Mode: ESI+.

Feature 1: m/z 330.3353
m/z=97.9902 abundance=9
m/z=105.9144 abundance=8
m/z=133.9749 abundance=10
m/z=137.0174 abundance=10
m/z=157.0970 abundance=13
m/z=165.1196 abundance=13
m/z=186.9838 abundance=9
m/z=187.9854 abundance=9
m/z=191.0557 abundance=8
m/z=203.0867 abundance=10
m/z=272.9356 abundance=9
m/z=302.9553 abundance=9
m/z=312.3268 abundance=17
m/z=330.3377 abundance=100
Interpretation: Ion formula probably C20H44NO2+. This scan alone may not settle the call. RT 14.3 min.

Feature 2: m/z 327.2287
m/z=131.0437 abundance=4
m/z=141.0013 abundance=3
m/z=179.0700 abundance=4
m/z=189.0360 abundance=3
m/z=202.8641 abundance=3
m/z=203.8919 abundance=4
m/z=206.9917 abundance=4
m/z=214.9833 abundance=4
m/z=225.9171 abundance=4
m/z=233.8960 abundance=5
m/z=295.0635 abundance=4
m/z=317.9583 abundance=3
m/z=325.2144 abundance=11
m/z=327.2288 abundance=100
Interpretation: Ion formula probably C20H32NaO2+. Another ion of the same compound would help confirm this. RT 14.6 min.

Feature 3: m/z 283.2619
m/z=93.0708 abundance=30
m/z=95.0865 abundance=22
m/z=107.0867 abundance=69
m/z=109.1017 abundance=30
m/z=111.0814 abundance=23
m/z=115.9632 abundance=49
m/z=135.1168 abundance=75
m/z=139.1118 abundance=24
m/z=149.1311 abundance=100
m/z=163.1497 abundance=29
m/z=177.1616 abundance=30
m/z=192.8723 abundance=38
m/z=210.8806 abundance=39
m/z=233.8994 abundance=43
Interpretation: Ion formula probably C18H35O2+. Much of the strong signal is not assigned to this ion. RT 14.7 min.

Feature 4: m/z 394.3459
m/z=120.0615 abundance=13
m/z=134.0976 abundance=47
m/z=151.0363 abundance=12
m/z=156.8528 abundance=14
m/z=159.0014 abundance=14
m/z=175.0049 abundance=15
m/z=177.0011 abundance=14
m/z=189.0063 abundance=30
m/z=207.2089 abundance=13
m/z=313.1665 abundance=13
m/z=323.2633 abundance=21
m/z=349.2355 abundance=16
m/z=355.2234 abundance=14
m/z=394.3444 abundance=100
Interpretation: Ion formula probably C28H44N+. This scan alone may not settle the call. Much of the strong signal is not assigned to this ion. RT 14.9 min.

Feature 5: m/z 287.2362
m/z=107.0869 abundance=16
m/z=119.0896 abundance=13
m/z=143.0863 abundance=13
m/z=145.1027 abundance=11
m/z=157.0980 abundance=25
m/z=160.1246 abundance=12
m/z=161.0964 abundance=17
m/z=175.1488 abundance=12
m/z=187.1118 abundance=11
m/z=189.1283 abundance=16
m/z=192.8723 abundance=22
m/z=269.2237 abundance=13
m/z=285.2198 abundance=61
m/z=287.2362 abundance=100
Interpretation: Ion formula C20H31O+; adduct and structure open. RT 14.9 min.

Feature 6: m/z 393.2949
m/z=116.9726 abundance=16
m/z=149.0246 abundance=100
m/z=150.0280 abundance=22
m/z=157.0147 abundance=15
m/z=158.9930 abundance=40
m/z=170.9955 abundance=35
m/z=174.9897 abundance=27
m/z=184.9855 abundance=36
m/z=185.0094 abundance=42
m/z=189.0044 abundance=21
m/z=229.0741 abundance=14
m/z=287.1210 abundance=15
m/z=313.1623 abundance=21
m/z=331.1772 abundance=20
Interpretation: No formula scored well. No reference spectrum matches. RT 15.1 min.

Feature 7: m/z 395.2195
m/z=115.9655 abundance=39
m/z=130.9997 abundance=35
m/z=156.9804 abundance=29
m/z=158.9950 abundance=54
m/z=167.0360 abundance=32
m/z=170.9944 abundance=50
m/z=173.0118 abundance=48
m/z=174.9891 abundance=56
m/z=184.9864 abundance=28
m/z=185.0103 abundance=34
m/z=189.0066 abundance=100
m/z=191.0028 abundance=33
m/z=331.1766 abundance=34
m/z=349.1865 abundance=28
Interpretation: Likely metal adduct ion. This scan alone may not settle the call. Confidence 0.57. RT 15.3 min.

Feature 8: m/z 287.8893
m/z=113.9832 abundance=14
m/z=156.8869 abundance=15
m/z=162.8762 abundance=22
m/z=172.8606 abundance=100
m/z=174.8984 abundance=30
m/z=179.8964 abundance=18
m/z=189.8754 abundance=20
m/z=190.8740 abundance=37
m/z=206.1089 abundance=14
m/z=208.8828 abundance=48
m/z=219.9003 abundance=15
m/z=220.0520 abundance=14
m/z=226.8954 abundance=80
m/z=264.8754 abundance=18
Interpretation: No formula scored well. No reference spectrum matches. RT 16.1 min.

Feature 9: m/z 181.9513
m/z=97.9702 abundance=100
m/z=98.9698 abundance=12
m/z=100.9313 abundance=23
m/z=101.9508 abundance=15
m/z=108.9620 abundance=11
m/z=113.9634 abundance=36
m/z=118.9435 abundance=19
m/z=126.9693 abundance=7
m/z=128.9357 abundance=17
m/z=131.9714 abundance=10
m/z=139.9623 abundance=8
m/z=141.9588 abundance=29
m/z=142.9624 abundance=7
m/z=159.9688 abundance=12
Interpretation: Likely inorganic or metal-containing ion. Confidence 0.80. RT 16.2 min.

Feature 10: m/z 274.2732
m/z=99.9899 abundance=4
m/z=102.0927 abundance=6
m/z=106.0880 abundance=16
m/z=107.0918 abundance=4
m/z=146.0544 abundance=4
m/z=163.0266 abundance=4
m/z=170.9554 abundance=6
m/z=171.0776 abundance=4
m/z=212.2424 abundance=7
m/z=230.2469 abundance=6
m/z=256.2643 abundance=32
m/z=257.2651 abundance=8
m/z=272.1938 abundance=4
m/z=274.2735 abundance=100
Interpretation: Ion formula probably C16H36NO2+. RT 18.0 min.

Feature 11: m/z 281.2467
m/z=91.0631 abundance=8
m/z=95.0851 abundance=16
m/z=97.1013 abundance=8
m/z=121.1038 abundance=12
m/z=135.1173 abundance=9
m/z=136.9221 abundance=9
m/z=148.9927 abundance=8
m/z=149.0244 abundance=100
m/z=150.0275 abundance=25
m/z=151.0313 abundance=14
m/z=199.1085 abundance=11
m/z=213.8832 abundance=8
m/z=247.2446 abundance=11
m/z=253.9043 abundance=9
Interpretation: Small ions: 97.1013 C7H13+. No formula scored well. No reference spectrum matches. RT 18.7 min.

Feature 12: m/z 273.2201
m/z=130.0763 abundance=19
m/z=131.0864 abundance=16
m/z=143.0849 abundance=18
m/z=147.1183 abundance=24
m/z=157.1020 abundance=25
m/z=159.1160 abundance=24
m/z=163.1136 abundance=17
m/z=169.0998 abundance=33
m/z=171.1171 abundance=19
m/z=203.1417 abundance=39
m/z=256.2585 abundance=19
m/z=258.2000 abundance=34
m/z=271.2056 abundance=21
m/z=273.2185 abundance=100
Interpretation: Ion formula probably C19H29O+. Confidence 0.69. RT 18.9 min.
Annotated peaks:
- 273.2185 C19H29O+ precursor
- 203.1417 C14H19O+ (loss of C5H10)
- 171.1171 C13H15+ (loss of C6H14O)
- 163.1136 C11H15O+ (loss of C8H14)
- 159.1160 C12H15+ (loss of C7H14O)
- 157.1020 C12H13+ (loss of C7H16O)
- 147.1183 C11H15+ (loss of C8H14O)
- 143.0849 C11H11+ (loss of C8H18O)
- 131.0864 C10H11+ (loss of C9H18O)

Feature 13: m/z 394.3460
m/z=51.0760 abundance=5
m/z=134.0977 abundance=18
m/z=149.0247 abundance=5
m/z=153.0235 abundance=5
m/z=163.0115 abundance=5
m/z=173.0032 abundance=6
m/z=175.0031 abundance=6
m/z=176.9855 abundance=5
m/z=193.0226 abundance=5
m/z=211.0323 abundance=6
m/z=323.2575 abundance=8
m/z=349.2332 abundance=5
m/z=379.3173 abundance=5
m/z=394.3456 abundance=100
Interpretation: Ion formula probably C28H44N+. This scan alone may not settle the call. RT 18.9 min.

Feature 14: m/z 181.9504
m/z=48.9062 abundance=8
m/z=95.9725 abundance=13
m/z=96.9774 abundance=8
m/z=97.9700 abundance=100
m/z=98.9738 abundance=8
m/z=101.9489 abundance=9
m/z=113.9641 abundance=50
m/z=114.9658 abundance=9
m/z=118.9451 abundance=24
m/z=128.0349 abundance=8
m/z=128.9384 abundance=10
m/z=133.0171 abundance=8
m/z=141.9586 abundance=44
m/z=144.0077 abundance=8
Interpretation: Likely inorganic or metal-containing ion. Confidence 0.80. RT 19.9 min.

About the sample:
Species: Homo sapiens
Acquired on: maXis
Study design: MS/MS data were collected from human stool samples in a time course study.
Sample: method: maXis instrument, MS/MS; material: stool
Study: Human Stool Study from Human Stool
Repository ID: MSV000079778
